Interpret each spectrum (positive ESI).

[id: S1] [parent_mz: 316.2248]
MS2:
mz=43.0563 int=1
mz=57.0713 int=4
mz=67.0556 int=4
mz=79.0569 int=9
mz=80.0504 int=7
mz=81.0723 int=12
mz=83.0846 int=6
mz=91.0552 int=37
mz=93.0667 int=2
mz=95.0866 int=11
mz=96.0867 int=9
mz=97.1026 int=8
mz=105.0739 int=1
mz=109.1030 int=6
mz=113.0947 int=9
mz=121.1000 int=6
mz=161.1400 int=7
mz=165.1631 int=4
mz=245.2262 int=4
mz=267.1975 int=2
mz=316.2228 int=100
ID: Tentative composition C18H31NNaO2+. This ion alone may not settle the call. (p = 0.84). RT = 377 s.
Assigned peaks: 57.0713 = C4H9+; 67.0556 = C5H7+; 80.0504 = C5H6N+; 83.0846 = C6H11+; 91.0552 = C7H7+; 95.0866 = C7H11+; 97.1026 = C7H13+; 109.1030 = C8H13+; 316.2228 = C18H31NNaO2+ precursor

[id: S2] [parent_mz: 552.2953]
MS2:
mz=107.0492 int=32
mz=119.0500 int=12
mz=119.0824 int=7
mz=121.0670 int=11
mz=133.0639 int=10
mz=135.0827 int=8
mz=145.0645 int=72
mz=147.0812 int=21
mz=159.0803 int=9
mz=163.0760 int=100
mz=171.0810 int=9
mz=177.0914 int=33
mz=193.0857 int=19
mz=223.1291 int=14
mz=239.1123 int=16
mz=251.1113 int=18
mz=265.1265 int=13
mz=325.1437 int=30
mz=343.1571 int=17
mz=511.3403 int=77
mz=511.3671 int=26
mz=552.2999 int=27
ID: C32H42NO7+; most likely C32H38O7 as [M+NH4]+. No structure assigned. (p = 0.71). RT = 382 s.
Assigned peaks: 107.0492 = C7H7O+; 119.0500 = C8H7O+; 133.0639 = C9H9O+; 145.0645 = C10H9O+; 147.0812 = C10H11O+; 159.0803 = C11H11O+; 163.0760 = C10H11O2+; 171.0810 = C12H11O+; 177.0914 = C11H13O2+; 193.0857 = C11H13O3+; 239.1123 = C9H19O7+; 251.1113 = C10H19O7+; 265.1265 = C11H21O7+; 325.1437 = C20H21O4+; 552.2999 = C32H42NO7+ precursor

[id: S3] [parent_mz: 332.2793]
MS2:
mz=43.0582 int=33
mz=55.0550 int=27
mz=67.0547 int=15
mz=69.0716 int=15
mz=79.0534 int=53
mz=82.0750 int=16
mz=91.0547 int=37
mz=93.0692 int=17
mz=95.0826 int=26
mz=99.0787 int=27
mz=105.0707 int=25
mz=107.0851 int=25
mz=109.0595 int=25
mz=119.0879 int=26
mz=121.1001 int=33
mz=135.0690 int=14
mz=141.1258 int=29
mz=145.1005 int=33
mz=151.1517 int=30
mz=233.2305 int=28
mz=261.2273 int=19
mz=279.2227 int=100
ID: Fragments with one fitting formula: 105.0707 C8H9+, 91.0547 C7H7+, 69.0716 C5H9+, 67.0547 C5H7+, 55.0550 C4H7+. Possible markers: 91.0547 (benzyl or tropylium). Tentative formulas, best first: C18H38NO4+ 0.47. RT = 388 s

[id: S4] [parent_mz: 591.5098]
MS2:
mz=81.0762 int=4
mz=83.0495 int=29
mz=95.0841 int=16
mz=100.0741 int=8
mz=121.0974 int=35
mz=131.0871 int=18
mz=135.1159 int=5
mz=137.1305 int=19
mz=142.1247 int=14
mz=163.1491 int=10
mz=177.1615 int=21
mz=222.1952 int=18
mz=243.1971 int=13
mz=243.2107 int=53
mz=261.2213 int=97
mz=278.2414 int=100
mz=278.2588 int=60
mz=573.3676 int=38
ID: Tentative composition C36H67N2O4+. This scan alone may not settle the call. (p = 0.77). RT = 384 s.
Assigned peaks: 83.0495 = C5H7O+; 121.0974 = C4H13N2O2+; 131.0871 = C10H11+; 135.1159 = C10H15+; 163.1491 = C12H19+; 177.1615 = C8H21N2O2+; 243.1971 = C14H27O3+; 243.2107 = C18H27+; 261.2213 = C18H29O+

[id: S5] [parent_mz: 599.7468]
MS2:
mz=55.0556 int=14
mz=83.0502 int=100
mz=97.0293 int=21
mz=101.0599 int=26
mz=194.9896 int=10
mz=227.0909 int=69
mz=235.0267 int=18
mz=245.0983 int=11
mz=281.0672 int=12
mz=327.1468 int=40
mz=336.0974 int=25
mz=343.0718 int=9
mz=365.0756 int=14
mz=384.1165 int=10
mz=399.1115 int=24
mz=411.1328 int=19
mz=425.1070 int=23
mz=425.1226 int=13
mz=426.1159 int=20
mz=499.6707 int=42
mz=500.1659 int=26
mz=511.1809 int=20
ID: Fragments with one fitting formula: 55.0556 C4H7+. RT = 392 s

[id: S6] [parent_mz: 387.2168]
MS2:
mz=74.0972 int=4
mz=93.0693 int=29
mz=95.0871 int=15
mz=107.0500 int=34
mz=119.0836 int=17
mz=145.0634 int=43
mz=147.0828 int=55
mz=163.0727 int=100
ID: Tentative composition C23H31O5+. This scan alone may not settle the call. Some main peaks are unassigned, so the spectrum may be mixed. RT = 388 s

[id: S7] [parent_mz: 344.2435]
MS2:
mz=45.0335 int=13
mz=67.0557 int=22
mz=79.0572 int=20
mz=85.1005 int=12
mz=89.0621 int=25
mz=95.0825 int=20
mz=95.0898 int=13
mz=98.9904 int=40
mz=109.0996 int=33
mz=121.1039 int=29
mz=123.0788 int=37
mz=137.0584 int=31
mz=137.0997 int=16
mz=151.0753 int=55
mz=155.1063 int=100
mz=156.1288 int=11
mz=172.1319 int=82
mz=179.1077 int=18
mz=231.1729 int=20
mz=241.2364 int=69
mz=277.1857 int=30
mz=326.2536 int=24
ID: Tentative composition C18H34NO5+. RT = 377 s

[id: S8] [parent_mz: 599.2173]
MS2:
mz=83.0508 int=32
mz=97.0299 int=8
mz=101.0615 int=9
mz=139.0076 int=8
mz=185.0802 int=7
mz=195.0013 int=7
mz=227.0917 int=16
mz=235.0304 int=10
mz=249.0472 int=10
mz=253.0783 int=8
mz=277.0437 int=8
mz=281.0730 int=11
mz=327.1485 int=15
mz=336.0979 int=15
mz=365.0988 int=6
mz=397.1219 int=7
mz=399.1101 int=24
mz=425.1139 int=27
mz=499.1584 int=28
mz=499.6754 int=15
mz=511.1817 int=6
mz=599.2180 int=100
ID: Fragments with one fitting formula: 101.0615 C5H9O2+, 97.0299 C5H5O2+, 83.0508 C5H7O+. RT = 390 s

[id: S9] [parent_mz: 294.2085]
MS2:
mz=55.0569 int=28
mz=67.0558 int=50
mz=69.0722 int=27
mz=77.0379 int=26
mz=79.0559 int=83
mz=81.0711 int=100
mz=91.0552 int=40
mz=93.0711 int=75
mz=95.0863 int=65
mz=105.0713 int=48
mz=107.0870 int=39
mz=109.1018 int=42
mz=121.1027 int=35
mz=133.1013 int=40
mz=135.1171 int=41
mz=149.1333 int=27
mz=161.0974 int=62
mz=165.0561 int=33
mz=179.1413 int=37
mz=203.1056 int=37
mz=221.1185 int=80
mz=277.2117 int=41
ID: Tentative composition C17H28NO3+. This scan alone may not settle the call. (p = 0.87). RT = 394 s.
Assigned peaks: 67.0558 = C5H7+; 77.0379 = C6H5+; 79.0559 = C6H7+; 81.0711 = C6H9+; 91.0552 = C7H7+; 93.0711 = C7H9+; 95.0863 = C7H11+; 105.0713 = C8H9+; 107.0870 = C8H11+; 109.1018 = C8H13+; 121.1027 = C9H13+; 133.1013 = C10H13+; 135.1171 = C10H15+; 149.1333 = C11H17+; 161.0974 = C11H13O+; 165.0561 = C9H9O3+; 221.1185 = C13H17O3+ loss of C4H11N

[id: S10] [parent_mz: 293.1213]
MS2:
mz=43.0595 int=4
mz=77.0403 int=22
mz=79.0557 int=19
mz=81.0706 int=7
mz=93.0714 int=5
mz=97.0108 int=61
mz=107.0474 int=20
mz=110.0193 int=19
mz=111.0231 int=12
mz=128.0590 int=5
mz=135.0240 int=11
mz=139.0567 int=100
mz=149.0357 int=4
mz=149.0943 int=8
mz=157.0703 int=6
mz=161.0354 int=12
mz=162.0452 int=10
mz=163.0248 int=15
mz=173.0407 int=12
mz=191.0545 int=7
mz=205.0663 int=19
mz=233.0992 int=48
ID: Neutral losses: C2H4O2 to 233.0992. Fragments with one fitting formula: 81.0706 C6H9+, 79.0557 C6H7+. RT = 390 s

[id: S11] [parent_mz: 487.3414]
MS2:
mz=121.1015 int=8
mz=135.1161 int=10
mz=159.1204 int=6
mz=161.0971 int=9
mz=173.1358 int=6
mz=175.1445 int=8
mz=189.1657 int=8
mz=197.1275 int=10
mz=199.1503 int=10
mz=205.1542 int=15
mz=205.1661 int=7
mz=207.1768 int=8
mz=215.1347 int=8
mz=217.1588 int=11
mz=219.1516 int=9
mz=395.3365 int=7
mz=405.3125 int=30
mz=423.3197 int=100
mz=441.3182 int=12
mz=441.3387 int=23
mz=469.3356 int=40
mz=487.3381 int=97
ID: C30H47O5+; most likely C30H46O5 as [M+H]+. No structure assigned. RT = 392 s

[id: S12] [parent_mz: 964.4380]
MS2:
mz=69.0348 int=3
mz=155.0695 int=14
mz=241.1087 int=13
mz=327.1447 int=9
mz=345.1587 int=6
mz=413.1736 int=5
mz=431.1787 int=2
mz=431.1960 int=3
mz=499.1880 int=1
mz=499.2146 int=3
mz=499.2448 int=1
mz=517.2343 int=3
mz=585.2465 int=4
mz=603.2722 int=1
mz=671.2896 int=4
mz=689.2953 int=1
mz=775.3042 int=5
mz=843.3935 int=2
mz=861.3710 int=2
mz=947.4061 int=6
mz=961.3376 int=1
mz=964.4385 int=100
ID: Neutral losses: NH3 to 947.4061. Fragments with one fitting formula: 69.0348 C4H5O+. RT = 385 s

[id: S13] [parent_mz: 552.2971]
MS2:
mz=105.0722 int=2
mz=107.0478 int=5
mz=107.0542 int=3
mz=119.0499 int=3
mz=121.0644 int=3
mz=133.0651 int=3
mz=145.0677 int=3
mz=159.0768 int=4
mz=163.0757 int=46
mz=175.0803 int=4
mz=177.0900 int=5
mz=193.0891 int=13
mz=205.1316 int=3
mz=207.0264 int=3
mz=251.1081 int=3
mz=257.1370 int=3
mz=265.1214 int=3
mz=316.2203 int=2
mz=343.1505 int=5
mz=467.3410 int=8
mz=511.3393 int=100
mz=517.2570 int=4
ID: Tentative composition C32H42NO7+. This scan alone may not settle the call. Some main peaks are unassigned, so the spectrum may be mixed. RT = 378 s

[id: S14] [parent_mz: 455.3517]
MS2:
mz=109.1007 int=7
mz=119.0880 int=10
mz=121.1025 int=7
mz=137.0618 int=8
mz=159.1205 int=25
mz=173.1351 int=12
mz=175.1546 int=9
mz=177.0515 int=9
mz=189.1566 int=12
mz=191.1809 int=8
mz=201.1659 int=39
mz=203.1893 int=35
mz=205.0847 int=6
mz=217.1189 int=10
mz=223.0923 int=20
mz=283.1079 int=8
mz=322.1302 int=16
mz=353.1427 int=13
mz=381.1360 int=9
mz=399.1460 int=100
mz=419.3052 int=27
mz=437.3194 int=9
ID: Tentative composition C30H47O3+. RT = 384 s

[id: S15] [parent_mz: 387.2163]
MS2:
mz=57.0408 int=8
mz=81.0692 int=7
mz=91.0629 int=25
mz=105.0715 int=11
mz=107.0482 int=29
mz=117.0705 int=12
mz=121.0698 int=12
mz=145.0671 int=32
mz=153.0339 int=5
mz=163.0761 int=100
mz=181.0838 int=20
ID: Tentative composition C23H31O5+. This scan alone may not settle the call. (p = 0.77). RT = 387 s.
Assigned peaks: 81.0692 = C6H9+; 105.0715 = C8H9+; 107.0482 = C7H7O+; 117.0705 = C9H9+; 163.0761 = C10H11O2+
Structure candidates for C23H30O5 [M+H]+, most likely first: CC=Cc1ccc(OC(C)C(OC(C)C)c2ccc(O)c(CO)c2)c(OC)c1 (10%); CC=Cc1ccc(OC(C)C(OCCC)c2ccc(O)c(CO)c2)c(OC)c1 (3%); other (87%)

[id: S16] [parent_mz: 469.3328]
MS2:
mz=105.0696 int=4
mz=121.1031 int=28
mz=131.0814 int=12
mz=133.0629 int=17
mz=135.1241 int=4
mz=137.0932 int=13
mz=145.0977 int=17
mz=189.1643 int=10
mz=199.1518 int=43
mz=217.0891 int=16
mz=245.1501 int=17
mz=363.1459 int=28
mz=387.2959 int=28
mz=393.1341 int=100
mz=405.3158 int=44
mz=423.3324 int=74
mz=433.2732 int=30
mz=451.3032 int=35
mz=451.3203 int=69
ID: Tentative composition C30H45O4+. RT = 380 s

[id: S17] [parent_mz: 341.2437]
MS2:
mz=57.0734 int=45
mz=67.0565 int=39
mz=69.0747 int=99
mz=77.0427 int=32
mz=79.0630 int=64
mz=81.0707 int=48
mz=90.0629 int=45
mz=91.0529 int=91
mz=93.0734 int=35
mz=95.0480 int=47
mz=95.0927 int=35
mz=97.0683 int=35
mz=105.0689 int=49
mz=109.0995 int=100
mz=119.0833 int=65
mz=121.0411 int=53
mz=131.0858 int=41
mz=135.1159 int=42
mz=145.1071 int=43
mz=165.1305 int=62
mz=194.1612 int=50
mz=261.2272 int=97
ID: Fragments with one fitting formula: 81.0707 C6H9+. RT = 392 s

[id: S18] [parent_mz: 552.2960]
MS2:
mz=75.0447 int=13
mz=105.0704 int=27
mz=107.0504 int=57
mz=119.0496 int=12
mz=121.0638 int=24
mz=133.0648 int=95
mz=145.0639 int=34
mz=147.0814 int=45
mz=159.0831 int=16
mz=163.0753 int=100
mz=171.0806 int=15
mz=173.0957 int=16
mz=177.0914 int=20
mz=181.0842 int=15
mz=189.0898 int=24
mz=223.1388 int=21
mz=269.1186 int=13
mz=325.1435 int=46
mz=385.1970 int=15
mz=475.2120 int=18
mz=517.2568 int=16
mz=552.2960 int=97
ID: Tentative composition C32H42NO7+. (p = 0.80). RT = 390 s.
Assigned peaks: 75.0447 = C3H7O2+; 105.0704 = C8H9+; 107.0504 = C7H7O+; 119.0496 = C8H7O+; 121.0638 = C8H9O+; 133.0648 = C9H9O+; 145.0639 = C10H9O+; 147.0814 = C10H11O+; 163.0753 = C10H11O2+; 171.0806 = C12H11O+; 173.0957 = C12H13O+; 177.0914 = C11H13O2+; 189.0898 = C12H13O2+; 269.1186 = C17H17O3+; 325.1435 = C20H21O4+; 475.2120 = C29H31O6+ loss of C3H11NO; 517.2568 = C32H37O6+ loss of H2O + NH3; 552.2960 = C32H42NO7+ precursor

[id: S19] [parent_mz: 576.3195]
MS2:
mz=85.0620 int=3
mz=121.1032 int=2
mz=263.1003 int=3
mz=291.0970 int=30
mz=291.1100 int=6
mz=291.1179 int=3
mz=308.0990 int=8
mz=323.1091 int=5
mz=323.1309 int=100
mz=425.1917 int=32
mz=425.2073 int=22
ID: Tentative composition C31H46NO9+. RT = 388 s

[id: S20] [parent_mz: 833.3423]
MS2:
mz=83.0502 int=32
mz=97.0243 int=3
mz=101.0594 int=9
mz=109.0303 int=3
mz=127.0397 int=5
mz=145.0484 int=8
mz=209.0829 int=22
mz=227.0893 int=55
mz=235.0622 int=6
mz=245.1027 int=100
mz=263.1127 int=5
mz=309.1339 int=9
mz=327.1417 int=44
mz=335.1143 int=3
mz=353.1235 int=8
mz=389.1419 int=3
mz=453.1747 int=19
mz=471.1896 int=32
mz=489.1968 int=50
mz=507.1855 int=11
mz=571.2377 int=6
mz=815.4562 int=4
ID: Tentative composition C38H57O20+. (p = 0.79). RT = 390 s.
Assigned peaks: 83.0502 = C5H7O+; 101.0594 = C5H9O2+; 127.0397 = C6H7O3+; 145.0484 = C6H9O4+; 209.0829 = C11H13O4+; 235.0622 = C12H11O5+; 245.1027 = C11H17O6+; 263.1127 = C11H19O7+; 309.1339 = C16H21O6+; 353.1235 = C17H21O8+; 471.1896 = C22H31O11+; 489.1968 = C22H33O12+; 507.1855 = C25H31O11+; 571.2377 = C27H39O13+

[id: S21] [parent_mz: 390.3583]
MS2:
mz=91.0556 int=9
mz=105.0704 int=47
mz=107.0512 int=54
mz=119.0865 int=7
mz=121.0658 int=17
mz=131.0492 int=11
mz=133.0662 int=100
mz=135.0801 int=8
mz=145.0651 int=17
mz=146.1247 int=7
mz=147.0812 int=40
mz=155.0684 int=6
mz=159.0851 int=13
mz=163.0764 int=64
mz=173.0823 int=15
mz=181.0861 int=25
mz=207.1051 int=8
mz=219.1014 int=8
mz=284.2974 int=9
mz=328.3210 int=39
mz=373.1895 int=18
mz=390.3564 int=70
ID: Tentative composition C22H48NO4+. RT = 393 s

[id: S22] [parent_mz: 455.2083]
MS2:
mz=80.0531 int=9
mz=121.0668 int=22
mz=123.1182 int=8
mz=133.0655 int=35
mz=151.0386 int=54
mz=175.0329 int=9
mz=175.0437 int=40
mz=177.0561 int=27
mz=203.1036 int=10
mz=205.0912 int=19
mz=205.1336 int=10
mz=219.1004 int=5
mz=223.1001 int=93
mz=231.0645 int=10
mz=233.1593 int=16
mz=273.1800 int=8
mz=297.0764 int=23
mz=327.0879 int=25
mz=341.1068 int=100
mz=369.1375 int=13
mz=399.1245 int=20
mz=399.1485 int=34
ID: Composition C26H31O7+; not identified further. This scan alone may not settle the call. RT = 378 s

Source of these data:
Source given for the study: unidentified soil organisms
Acquired on: TripleTOF 5600
Material: soil
Method: positive mode, TripleTOF 5600
Data set: Nitrogen deposition soil samples
Keywords: untargeted soil metabolomics
